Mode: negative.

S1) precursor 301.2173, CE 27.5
301.2175|100 [C20H29O2- precursor] 151.0038|22 257.2269|18 [C19H29-] 59.0139|11 [C2H3O2-] 178.9985|7 107.0141|5 121.0296|3 [C7H5O2-] 83.0138|2 [C4H3O2-] 203.1805|2 [C15H23-] 149.0246|2 269.8180|2 204.0462|2 295.8447|2 82.9417|1
Call: The ion is C20H29O2-. Confidence 0.99.

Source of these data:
Organism listed for the study: Taxus wallichiana var. chinensis
MS platform: Q Exactive
Study: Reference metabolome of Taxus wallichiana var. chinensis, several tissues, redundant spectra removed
